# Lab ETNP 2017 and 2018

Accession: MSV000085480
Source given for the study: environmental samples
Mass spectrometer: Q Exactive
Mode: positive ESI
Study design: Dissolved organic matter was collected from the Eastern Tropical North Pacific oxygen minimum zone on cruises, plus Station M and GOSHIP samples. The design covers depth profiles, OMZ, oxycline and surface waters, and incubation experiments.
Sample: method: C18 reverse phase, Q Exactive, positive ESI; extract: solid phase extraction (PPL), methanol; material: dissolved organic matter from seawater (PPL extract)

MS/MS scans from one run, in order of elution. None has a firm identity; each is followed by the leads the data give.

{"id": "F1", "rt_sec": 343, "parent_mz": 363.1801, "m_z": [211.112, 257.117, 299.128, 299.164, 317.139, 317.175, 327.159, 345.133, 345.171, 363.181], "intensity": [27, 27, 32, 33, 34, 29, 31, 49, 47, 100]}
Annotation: C20H27O6+; most likely C20H26O6 as [M+H]+. No structure assigned.
Peaks: 211.112 = C15H15O+; 257.117 = C16H17O3+; 299.128 = C18H19O4+; 299.164 = C19H23O3+; 317.139 = C18H21O5+; 317.175 = C19H25O4+; 327.159 = C20H23O4+; 345.171 = C20H25O5+; 363.181 = C20H27O6+ precursor

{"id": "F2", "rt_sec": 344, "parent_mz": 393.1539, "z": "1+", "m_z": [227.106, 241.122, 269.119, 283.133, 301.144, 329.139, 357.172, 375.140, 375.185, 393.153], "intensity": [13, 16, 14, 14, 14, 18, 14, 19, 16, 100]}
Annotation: C20H25O8+; most likely C20H24O8 as [M+H]+. No structure assigned.
Peaks: 227.106 = C15H15O2+; 241.122 = C16H17O2+; 283.133 = C18H19O3+; 301.144 = C18H21O4+; 329.139 = C19H21O5+; 393.153 = C20H25O8+ precursor

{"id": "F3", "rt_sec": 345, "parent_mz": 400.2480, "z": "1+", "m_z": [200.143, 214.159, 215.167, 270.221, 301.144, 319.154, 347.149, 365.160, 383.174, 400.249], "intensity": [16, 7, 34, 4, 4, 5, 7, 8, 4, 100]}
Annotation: Best ion formula, uncertain: C24H34NO4+.
Peaks: 200.143 = C14H18N+; 214.159 = C15H20N+; 215.167 = C15H21N+•; 270.221 = C19H28N+; 301.144 = C18H21O4+; 400.249 = C24H34NO4+ precursor

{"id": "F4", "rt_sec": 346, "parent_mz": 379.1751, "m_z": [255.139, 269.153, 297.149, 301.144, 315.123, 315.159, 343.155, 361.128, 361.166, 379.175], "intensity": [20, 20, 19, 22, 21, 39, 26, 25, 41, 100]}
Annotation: C20H27O7+; most likely C20H26O7 as [M+H]+. No structure assigned.
Peaks: 255.139 = C17H19O2+; 269.153 = C18H21O2+; 297.149 = C19H21O3+; 301.144 = C18H21O4+; 315.123 = C18H19O5+; 315.159 = C19H23O4+; 343.155 = C20H23O5+; 379.175 = C20H27O7+ precursor

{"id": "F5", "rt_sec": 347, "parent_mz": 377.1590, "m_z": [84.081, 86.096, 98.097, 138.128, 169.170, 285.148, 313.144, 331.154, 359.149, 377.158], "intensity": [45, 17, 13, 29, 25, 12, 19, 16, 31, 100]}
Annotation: Neutral losses: H2O to 359.149, CH2O2 to 331.154, CH2O2 + H2O to 313.144. Small ions: 169.170 C10H21N2+, 138.128 C9H16N+, 98.097 C6H12N+, 86.096 C5H12N+, 84.081 C5H10N+. Often a marker: 86.096 (leucine or isoleucine immonium), 84.081 (lysine or pipecolate immonium); isomers are possible. No formula scored well. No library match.

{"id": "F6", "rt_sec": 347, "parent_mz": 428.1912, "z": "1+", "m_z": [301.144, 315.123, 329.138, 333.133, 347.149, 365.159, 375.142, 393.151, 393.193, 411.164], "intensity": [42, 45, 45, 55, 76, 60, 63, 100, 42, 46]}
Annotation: C20H30NO9+; most likely C20H26O9 as [M+NH4]+. No structure assigned.
Peaks: 301.144 = C18H21O4+; 315.123 = C18H19O5+; 329.138 = C19H21O5+; 333.133 = C18H21O6+; 347.149 = C19H23O6+; 365.159 = C19H25O7+

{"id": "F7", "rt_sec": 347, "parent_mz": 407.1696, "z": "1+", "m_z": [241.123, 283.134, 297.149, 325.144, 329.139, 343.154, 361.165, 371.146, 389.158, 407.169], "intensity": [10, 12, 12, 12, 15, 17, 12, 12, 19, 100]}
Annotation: C21H27O8+; most likely C21H26O8 as [M+H]+. No structure assigned.
Peaks: 241.123 = C16H17O2+; 283.134 = C18H19O3+; 297.149 = C19H21O3+; 325.144 = C20H21O4+; 329.139 = C19H21O5+; 343.154 = C20H23O5+; 361.165 = C20H25O6+; 407.169 = C21H27O8+ precursor

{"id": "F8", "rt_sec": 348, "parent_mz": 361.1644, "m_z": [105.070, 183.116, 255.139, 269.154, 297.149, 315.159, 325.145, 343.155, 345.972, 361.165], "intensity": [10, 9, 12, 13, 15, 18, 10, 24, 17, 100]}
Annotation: C20H25O6+; most likely C20H24O6 as [M+H]+. No structure assigned.
Peaks: 105.070 = C8H9+; 183.116 = C14H15+; 255.139 = C17H19O2+; 269.154 = C18H21O2+; 297.149 = C19H21O3+; 315.159 = C19H23O4+; 343.155 = C20H23O5+; 361.165 = C20H25O6+ precursor

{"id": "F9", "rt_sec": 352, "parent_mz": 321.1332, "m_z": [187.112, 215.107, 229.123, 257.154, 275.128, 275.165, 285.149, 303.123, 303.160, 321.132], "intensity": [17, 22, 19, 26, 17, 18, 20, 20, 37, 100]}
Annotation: C17H21O6+; most likely C17H20O6 as [M+H]+. No structure assigned.
Peaks: 187.112 = C13H15O+; 215.107 = C14H15O2+; 229.123 = C15H17O2+; 275.128 = C16H19O4+; 303.123 = C17H19O5+; 321.132 = C17H21O6+ precursor

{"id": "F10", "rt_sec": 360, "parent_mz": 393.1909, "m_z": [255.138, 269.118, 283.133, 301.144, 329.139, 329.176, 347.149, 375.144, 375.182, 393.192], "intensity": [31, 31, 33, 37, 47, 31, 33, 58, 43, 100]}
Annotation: C21H29O7+; most likely C21H28O7 as [M+H]+. No structure assigned.
Peaks: 255.138 = C17H19O2+; 283.133 = C18H19O3+; 301.144 = C18H21O4+; 329.139 = C19H21O5+; 329.176 = C20H25O4+; 347.149 = C19H23O6+; 375.182 = C21H27O6+; 393.192 = C21H29O7+ precursor

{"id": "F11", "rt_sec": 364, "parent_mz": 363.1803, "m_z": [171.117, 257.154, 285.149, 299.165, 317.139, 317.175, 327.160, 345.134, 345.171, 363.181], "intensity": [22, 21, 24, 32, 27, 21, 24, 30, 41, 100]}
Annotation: C20H27O6+; most likely C20H26O6 as [M+H]+. No structure assigned.
Peaks: 171.117 = C13H15+; 257.154 = C17H21O2+; 285.149 = C18H21O3+; 299.165 = C19H23O3+; 317.139 = C18H21O5+; 317.175 = C19H25O4+; 327.160 = C20H23O4+; 345.171 = C20H25O5+; 363.181 = C20H27O6+ precursor

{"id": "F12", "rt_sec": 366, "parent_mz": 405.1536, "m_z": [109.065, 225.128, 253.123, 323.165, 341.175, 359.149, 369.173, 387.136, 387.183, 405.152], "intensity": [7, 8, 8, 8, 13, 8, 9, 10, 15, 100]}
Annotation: Best ion formula, uncertain: C21H25O8+. This scan alone may not settle the call.
Peaks: 109.065 = C7H9O+; 225.128 = C16H17O+; 253.123 = C17H17O2+; 359.149 = C20H23O6+; 405.152 = C21H25O8+ precursor

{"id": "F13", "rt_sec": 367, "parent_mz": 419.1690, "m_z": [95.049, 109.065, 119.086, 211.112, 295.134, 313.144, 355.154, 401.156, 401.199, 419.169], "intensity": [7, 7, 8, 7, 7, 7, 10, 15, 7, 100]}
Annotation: Best ion formula, uncertain: C22H27O8+. This scan alone may not settle the call.
Peaks: 95.049 = C6H7O+; 109.065 = C7H9O+; 119.086 = C9H11+; 211.112 = C15H15O+; 295.134 = C19H19O3+; 313.144 = C19H21O4+; 355.154 = C21H23O5+; 419.169 = C22H27O8+ precursor

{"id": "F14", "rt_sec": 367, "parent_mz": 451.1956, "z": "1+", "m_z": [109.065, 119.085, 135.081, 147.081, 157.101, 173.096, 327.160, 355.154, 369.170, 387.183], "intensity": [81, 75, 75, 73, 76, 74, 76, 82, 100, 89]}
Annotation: C23H31O9+; most likely C23H30O9 as [M+H]+. No structure assigned. This scan alone may not settle the call.
Peaks: 109.065 = C7H9O+; 119.085 = C9H11+; 135.081 = C9H11O+; 147.081 = C10H11O+; 157.101 = C12H13+; 173.096 = C12H13O+; 327.160 = C20H23O4+; 355.154 = C21H23O5+; 369.170 = C22H25O5+

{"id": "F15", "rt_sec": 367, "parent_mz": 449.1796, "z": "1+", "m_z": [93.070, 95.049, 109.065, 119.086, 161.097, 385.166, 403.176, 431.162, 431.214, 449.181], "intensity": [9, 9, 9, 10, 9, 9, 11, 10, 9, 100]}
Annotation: Composition C23H29O9+; not identified further. This scan alone may not settle the call.
Peaks: 93.070 = C7H9+; 95.049 = C6H7O+; 109.065 = C7H9O+; 119.086 = C9H11+; 161.097 = C11H13O+; 403.176 = C22H27O7+; 449.181 = C23H29O9+ precursor

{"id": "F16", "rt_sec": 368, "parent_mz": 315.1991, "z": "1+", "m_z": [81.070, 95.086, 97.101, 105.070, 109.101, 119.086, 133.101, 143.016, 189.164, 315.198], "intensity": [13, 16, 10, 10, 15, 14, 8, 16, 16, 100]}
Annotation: Ranked ion formulas (unconfirmed): C17H31O3S+ (score 0.50, explains 100%). Under C17H31O3S+: fragments: 189.164 C14H21+, 143.016 C6H7O2S+, 133.101 C10H13+, 119.086 C9H11+, 109.101 C8H13+, 105.070 C8H9+, 97.101 C7H13+, 95.086 C7H11+, 81.070 C6H9+. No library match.

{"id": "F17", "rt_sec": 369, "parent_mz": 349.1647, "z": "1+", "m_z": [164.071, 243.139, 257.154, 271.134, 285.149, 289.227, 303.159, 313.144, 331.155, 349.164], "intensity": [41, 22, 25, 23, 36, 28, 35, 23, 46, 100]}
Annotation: C19H25O6+; most likely C19H24O6 as [M+H]+. No structure assigned.
Peaks: 243.139 = C16H19O2+; 257.154 = C17H21O2+; 271.134 = C17H19O3+; 285.149 = C18H21O3+; 303.159 = C18H23O4+; 313.144 = C19H21O4+; 331.155 = C19H23O5+; 349.164 = C19H25O6+ precursor

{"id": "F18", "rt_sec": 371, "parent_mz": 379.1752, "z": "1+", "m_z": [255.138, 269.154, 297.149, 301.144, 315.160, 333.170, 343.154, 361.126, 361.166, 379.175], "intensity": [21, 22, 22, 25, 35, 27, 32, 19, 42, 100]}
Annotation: C20H27O7+; most likely C20H26O7 as [M+H]+. No structure assigned.
Peaks: 255.138 = C17H19O2+; 269.154 = C18H21O2+; 297.149 = C19H21O3+; 301.144 = C18H21O4+; 315.160 = C19H23O4+; 333.170 = C19H25O5+; 343.154 = C20H23O5+; 379.175 = C20H27O7+ precursor

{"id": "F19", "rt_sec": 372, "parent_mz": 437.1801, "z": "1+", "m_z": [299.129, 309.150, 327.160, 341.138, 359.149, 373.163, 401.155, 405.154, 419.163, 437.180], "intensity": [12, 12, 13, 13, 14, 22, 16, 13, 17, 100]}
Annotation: Best ion formula, uncertain: C22H29O9+.
Peaks: 299.129 = C18H19O4+; 309.150 = C20H21O3+; 327.160 = C20H23O4+; 341.138 = C20H21O5+; 359.149 = C20H23O6+; 405.154 = C21H25O8+; 437.180 = C22H29O9+ precursor
Chance of each structure for C22H28O9 [M+H]+: holocanthone, CC(=O)OC1C(=O)OC2CC3C(C)=CC(=O)C(O)C3(C)C3C4(O)OCC23C1C(C)C4O: 0.18; other: 0.82

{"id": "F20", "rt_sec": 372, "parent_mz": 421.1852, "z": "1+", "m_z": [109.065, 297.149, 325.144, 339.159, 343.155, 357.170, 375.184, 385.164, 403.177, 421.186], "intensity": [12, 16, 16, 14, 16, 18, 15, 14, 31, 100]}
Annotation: C22H29O8+; most likely C22H28O8 as [M+H]+. No structure assigned. This scan alone may not settle the call.
Peaks: 109.065 = C7H9O+; 297.149 = C19H21O3+; 325.144 = C20H21O4+; 339.159 = C21H23O4+; 343.155 = C20H23O5+; 357.170 = C21H25O5+; 385.164 = C22H25O6+; 421.186 = C22H29O8+ precursor

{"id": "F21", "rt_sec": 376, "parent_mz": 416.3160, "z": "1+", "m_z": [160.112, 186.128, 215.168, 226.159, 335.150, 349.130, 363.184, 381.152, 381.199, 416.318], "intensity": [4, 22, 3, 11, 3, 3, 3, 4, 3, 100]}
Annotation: Best ion formula, uncertain: C26H42NO3+. This scan alone may not settle the call.
Peaks: 160.112 = C11H14N+; 186.128 = C13H16N+; 226.159 = C16H20N+; 416.318 = C26H42NO3+ precursor

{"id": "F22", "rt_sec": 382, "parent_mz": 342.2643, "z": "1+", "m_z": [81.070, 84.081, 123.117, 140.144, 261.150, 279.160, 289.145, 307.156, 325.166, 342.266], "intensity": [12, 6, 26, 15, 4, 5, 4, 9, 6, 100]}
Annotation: Small ions: 140.144 C9H18N+, 123.117 C9H15+, 84.081 C5H10N+, 81.070 C6H9+. Often a marker: 84.081 (lysine or pipecolate immonium); isomers are possible. Ranked ion formulas (unconfirmed): C19H36NO4+ (score 0.29, explains 40%). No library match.

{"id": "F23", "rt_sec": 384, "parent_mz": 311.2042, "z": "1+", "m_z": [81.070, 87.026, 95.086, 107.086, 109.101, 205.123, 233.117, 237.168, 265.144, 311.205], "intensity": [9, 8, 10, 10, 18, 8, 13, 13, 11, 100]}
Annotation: Small ions: 109.101 C8H13+, 107.086 C8H11+, 95.086 C7H11+, 81.070 C6H9+. No formula scored well. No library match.

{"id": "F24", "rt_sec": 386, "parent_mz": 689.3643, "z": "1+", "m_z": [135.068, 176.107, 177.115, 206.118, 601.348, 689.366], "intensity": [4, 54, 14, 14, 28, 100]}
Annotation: Ranked ion formulas (unconfirmed): C36H53N2O11+ (score 0.26, explains 84%). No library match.

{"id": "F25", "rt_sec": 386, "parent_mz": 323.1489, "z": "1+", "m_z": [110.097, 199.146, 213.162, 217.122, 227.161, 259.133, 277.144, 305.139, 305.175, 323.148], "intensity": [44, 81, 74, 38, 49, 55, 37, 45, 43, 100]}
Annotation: C17H23O6+; most likely C17H22O6 as [M+H]+. No structure assigned.
Peaks: 217.122 = C14H17O2+; 259.133 = C16H19O3+; 277.144 = C16H21O4+; 305.139 = C17H21O5+; 323.148 = C17H23O6+ precursor

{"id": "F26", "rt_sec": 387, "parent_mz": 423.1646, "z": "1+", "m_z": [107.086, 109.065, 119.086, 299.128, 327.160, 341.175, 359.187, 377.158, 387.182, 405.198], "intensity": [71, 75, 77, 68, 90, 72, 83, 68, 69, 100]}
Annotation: Best ion formula, uncertain: C21H27O9+.
Peaks: 107.086 = C8H11+; 109.065 = C7H9O+; 119.086 = C9H11+; 299.128 = C18H19O4+; 327.160 = C20H23O4+

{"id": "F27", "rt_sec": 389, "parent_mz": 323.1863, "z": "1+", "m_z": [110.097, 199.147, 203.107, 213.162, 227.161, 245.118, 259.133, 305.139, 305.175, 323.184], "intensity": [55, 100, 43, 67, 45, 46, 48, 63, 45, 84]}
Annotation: C18H27O5+; most likely C18H26O5 as [M+H]+. No structure assigned.
Peaks: 203.107 = C13H15O2+; 245.118 = C15H17O3+; 259.133 = C16H19O3+; 305.175 = C18H25O4+; 323.184 = C18H27O5+ precursor

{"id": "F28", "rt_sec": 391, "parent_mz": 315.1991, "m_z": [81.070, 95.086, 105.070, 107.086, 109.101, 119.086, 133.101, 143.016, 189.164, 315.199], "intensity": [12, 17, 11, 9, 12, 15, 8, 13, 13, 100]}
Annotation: Small ions: 109.101 C8H13+, 107.086 C8H11+, 105.070 C8H9+, 95.086 C7H11+, 81.070 C6H9+. Ranked ion formulas (unconfirmed): C17H31O3S+ (score 0.47, explains 100%). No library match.

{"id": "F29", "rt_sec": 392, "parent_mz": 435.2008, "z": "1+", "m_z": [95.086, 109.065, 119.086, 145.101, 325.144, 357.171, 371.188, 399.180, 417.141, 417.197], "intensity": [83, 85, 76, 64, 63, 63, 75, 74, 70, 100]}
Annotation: Best ion formula, uncertain: C23H31O8+.
Peaks: 95.086 = C7H11+; 109.065 = C7H9O+; 119.086 = C9H11+; 325.144 = C20H21O4+; 399.180 = C23H27O6+

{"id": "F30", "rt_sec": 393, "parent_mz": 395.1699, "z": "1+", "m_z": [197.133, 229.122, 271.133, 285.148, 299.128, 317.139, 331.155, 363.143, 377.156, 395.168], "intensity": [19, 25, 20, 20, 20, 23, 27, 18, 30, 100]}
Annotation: C20H27O8+; most likely C20H26O8 as [M+H]+. No structure assigned.
Peaks: 197.133 = C15H17+; 229.122 = C15H17O2+; 271.133 = C17H19O3+; 285.148 = C18H21O3+; 299.128 = C18H19O4+; 317.139 = C18H21O5+; 331.155 = C19H23O5+; 395.168 = C20H27O8+ precursor

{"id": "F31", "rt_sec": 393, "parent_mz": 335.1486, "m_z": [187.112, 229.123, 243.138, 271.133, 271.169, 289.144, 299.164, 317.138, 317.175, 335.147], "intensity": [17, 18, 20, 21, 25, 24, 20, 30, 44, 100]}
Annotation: Composition C18H23O6+; not identified further.
Peaks: 187.112 = C13H15O+; 229.123 = C15H17O2+; 243.138 = C16H19O2+; 271.133 = C17H19O3+; 289.144 = C17H21O4+; 317.138 = C18H21O5+; 335.147 = C18H23O6+ precursor

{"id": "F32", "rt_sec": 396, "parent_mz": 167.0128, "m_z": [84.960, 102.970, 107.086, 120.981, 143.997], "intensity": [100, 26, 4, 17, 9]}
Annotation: Likely inorganic or metal-containing ion.

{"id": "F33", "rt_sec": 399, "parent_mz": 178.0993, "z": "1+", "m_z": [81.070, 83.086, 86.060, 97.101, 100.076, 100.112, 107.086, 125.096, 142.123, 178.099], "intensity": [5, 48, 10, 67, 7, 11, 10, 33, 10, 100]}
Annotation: [M+H]+ of C8H16ClNO; best candidate, uncertain: 8-chlorooctanamide, NC(=O)CCCCCCCCl.
Peaks: 81.070 = C6H9+; 83.086 = C6H11+; 86.060 = C4H8NO+; 97.101 = C7H13+; 100.076 = C5H10NO+; 100.112 = C6H14N+; 142.123 = C8H16NO+; 178.099 = C8H17ClNO+ precursor
Chance of each structure for C8H16ClNO [M+H]+: 8-chlorooctanamide, NC(=O)CCCCCCCCl: 0.64; other: 0.36

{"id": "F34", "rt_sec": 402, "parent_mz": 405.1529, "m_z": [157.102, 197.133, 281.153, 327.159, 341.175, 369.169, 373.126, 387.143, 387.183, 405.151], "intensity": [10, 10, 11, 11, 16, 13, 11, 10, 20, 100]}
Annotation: C19H26NaO8+; most likely C19H26O8 as [M+Na]+. No structure assigned. This ion alone may not settle the call.
Peaks: 157.102 = C12H13+; 197.133 = C15H17+; 373.126 = C18H22NaO7+; 387.143 = C19H24NaO7+; 405.151 = C19H26NaO8+ precursor
